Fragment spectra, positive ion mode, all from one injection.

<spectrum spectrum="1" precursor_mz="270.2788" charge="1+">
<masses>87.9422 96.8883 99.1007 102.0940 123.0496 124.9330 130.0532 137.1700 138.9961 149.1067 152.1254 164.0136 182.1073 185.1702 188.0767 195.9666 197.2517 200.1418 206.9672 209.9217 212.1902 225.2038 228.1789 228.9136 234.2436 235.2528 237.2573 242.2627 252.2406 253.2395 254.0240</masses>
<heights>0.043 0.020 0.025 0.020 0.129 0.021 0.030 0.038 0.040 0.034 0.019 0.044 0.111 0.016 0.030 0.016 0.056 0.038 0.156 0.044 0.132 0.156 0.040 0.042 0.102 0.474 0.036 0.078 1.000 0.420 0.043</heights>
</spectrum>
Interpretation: Ion formula probably C17H36NO+. A better scan would help confirm this. Some main peaks are unassigned, so the spectrum may be mixed. Observed at 33.3 min.

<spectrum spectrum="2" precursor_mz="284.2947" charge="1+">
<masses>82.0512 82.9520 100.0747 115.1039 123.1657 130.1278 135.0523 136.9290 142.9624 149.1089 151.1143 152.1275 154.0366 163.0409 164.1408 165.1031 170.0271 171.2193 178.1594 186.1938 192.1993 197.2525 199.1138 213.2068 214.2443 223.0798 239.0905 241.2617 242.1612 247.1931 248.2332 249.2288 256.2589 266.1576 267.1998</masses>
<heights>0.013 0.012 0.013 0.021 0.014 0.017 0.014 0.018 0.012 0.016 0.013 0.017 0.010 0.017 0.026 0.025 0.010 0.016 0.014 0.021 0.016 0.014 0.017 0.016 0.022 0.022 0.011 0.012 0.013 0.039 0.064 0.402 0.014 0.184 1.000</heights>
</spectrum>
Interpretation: Ion formula probably C18H38NO+. Some main peaks are unassigned, so the spectrum may be mixed. Observed at 34.0 min.

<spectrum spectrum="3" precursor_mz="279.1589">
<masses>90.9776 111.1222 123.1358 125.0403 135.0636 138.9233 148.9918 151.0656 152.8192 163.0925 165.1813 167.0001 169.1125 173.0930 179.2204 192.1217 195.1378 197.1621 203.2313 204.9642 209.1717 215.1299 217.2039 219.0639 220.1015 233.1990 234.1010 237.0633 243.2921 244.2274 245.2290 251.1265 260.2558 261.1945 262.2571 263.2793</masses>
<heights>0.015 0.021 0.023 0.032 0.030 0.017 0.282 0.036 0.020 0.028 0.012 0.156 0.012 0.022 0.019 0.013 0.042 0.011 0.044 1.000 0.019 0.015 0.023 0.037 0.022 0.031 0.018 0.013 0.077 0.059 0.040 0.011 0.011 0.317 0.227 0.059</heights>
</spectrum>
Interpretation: The ion is C16H23O4+. A better scan would help confirm this. Some main peaks are unassigned, so the spectrum may be mixed. Observed at 33.8 min.

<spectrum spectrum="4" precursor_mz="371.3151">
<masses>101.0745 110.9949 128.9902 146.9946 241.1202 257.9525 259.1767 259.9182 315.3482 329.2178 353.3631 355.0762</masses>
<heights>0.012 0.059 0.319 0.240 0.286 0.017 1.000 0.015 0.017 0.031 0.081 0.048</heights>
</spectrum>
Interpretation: The ion is C22H43O4+. A better scan would help confirm this. Some main peaks are unassigned, so the spectrum may be mixed. Observed at 33.3 min.

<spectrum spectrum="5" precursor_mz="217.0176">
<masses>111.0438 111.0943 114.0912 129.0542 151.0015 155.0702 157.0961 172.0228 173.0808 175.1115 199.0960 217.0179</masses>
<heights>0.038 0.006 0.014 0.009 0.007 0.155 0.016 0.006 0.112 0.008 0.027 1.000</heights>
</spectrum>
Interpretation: Low-mass fragments fit 129.0542 C6H9O3+, 111.0438 C6H7O2+. No formula scored well. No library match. Observed at 33.4 min.

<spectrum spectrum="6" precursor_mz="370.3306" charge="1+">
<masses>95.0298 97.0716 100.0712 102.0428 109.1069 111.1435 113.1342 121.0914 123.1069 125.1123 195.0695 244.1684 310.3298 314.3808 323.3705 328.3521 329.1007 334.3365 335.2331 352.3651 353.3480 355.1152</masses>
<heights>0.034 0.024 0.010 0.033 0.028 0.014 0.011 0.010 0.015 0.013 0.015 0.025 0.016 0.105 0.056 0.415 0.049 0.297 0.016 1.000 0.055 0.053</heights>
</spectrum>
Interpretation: The ion is C22H44NO3+. A better scan would help confirm this. Some main peaks are unassigned, so the spectrum may be mixed. Observed at 33.4 min.

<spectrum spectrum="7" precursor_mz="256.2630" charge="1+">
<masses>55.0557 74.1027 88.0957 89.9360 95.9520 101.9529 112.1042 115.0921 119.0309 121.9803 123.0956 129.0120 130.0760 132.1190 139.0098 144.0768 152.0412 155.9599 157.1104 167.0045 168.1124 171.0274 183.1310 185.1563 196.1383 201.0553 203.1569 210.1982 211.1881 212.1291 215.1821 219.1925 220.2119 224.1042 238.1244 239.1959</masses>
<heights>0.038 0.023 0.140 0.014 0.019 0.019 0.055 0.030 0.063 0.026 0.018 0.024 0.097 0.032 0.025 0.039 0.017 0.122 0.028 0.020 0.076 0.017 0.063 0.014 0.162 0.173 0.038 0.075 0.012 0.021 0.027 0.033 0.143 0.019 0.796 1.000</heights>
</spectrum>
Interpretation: Ion formula probably C16H34NO+. May be an in-source fragment. Some main peaks are unassigned, so the spectrum may be mixed. Observed at 33.6 min.

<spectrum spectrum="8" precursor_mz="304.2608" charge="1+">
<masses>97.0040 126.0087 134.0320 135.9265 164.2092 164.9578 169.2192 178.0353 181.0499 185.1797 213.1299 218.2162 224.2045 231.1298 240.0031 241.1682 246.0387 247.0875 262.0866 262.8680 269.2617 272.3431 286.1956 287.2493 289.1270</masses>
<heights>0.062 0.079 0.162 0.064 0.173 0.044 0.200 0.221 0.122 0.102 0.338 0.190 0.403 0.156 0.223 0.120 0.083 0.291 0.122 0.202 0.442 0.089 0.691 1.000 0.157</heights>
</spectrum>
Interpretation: The ion is C18H35NNaO+. This ion alone may not settle the call. Some main peaks are unassigned, so the spectrum may be mixed. Observed at 33.8 min.

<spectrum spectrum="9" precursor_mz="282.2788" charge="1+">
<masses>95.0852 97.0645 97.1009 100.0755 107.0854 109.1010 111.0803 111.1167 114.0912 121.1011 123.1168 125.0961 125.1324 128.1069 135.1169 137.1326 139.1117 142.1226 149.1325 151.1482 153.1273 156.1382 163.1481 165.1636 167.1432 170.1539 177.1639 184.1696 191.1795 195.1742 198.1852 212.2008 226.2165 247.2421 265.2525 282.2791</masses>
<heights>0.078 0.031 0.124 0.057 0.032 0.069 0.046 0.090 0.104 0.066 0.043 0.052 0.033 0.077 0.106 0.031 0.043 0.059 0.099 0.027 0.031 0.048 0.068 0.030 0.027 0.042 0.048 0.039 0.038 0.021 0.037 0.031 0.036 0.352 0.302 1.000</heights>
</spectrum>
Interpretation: Mass differences fit NH3 to 265.2525, H2O + NH3 to 247.2421, C4H8 to 226.2165. Fragment formulas: 265.2525 C18H33O+, 247.2421 C18H31+. A weak lead: FA 18:1 amide, C18H35NO, [M+H]+. Observed at 33.2 min.

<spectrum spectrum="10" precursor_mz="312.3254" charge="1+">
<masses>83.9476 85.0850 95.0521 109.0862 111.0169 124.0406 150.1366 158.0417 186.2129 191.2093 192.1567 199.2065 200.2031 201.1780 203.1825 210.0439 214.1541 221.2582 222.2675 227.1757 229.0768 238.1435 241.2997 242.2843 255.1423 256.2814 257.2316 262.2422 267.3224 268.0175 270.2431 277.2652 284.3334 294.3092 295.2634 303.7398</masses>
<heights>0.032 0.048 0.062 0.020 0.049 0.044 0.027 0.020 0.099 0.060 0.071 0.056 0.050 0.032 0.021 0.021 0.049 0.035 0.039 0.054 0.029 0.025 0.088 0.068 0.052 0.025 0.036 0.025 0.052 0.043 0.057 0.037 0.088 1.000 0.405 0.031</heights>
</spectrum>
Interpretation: Fragments: 242.2843 C16H36N+, 199.2065 C13H27O+. Ion formula probably C20H42NO+. Some main peaks are unassigned, so the spectrum may be mixed. Observed at 33.4 min.

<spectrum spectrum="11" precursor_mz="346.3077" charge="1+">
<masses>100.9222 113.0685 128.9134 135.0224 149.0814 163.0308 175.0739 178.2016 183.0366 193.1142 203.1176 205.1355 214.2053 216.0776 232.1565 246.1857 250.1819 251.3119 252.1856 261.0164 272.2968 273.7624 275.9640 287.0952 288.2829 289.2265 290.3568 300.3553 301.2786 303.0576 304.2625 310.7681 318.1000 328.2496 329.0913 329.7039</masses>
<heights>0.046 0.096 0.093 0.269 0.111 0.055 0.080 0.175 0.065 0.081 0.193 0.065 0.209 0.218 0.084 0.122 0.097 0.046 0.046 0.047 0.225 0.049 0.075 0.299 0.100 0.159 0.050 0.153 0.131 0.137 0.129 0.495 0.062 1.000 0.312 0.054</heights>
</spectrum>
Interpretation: The ion is C21H41NNaO+. This ion alone may not settle the call. Some main peaks are unassigned, so the spectrum may be mixed. Observed at 33.9 min.

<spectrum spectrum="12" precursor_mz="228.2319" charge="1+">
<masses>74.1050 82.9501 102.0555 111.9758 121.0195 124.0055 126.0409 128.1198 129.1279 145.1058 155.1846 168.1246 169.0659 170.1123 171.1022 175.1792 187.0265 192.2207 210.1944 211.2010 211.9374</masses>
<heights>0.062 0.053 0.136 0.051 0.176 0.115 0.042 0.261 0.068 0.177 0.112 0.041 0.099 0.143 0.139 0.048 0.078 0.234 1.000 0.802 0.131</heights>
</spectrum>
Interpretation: Ion formula probably C14H30NO+. Some main peaks are unassigned, so the spectrum may be mixed. Observed at 33.2 min.

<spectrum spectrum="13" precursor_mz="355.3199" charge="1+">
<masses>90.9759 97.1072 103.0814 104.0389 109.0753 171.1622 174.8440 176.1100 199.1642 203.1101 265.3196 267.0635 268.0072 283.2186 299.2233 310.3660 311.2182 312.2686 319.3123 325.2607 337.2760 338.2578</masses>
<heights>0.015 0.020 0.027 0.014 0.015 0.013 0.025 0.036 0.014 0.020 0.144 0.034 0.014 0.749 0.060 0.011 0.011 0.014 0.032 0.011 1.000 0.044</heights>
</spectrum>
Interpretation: The ion is C22H43O3+. A better scan would help confirm this. Some main peaks are unassigned, so the spectrum may be mixed. Observed at 33.2 min.

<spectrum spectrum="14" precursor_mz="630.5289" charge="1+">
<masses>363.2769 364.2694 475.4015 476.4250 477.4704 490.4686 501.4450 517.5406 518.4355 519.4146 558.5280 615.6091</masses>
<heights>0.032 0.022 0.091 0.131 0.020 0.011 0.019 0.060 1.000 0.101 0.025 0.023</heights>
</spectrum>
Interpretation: Reads as inorganic or metal-containing ion. A better scan would help confirm this. Observed at 33.1 min.

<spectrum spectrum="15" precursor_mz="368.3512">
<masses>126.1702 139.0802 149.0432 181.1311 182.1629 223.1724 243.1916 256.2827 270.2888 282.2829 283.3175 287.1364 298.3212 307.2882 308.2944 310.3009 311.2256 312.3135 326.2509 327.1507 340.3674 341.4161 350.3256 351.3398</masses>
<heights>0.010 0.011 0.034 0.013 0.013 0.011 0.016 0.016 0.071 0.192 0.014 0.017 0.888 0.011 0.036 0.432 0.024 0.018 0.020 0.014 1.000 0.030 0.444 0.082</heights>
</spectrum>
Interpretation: The ion is C23H46NO2+. A better scan would help confirm this. Some main peaks are unassigned, so the spectrum may be mixed. Observed at 33.7 min.

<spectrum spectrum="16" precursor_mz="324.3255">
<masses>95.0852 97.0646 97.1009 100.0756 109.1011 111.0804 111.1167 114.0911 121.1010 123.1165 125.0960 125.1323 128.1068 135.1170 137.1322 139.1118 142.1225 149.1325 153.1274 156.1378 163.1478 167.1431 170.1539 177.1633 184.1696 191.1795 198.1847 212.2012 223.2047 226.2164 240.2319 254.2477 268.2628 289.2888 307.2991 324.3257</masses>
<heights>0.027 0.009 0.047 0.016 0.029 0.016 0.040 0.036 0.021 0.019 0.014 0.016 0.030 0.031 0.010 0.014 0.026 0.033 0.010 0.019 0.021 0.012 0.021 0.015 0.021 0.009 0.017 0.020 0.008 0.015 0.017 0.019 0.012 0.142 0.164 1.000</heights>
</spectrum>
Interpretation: Mass differences fit NH3 to 307.2991, H2O + NH3 to 289.2888. Assigned ions: 307.2991 C21H39O+, 289.2888 C21H37+, 111.1167 C8H15+, 97.1009 C7H13+. Probably FA 21:1 amide, C21H41NO, as [M+H]+. Observed at 33.5 min.

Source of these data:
Organism or sample type: Homo sapiens
Mass spectrometer: LTQ Orbitrap Velos
Preparation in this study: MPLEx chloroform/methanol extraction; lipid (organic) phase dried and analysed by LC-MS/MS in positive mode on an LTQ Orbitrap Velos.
Treatment: MERS-CoV delta4b mutant infection
Time: 18 hours
Method: lipidomics, positive mode
Material: Calu-3 2B4 cells
Dataset: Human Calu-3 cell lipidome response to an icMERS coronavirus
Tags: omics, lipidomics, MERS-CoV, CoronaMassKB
